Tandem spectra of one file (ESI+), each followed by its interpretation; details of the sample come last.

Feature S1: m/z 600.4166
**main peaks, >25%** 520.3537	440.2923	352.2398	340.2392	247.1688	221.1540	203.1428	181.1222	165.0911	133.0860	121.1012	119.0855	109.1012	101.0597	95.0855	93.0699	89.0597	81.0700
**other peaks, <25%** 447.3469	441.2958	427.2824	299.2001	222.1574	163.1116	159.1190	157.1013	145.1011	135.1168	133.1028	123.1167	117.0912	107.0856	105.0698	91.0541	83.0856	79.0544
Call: Small ions: 163.1116 C11H15O+, 157.1013 C12H13+, 145.1011 C11H13+, 135.1168 C10H15+, 133.0860 C6H13O3+, 123.1167 C9H15+, 121.1012 C9H13+, 119.0855 C9H11+, 117.0912 C6H13O2+, 109.1012 C8H13+, 107.0856 C8H11+, 105.0698 C8H9+, 101.0597 C5H9O2+, 95.0855 C7H11+, 93.0699 C7H9+, 91.0541 C7H7+, 89.0597 C4H9O2+, 83.0856 C6H11+, 81.0700 C6H9+, 79.0544 C6H7+. RT = 5.8 min

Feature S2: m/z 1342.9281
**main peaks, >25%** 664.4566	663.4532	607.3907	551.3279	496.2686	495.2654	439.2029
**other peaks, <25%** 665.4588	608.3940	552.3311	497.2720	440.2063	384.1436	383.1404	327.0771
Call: Best ion formula, uncertain: C84H130NO8P2+. This ion alone may not settle the call. RT = 5.8 min

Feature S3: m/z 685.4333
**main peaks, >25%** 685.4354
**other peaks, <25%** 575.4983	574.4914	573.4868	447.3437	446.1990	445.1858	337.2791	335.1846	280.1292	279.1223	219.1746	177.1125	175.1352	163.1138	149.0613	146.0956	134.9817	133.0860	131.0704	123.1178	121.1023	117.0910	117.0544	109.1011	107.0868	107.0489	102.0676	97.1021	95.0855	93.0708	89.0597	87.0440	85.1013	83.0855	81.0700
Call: Best ion formula, uncertain: C42H63NaO4P+. This ion alone may not settle the call. RT = 5.8 min

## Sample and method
Source: Zea mays with Bacillus subtilis
Instrument: Q-Exactive
Preparation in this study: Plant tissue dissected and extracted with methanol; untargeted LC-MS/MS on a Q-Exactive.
Extract: methanol
Treatment: Bacillus subtilis inoculation
Material: corn plant tissue
Study: Corn-Bacillus Interaction V
Accession: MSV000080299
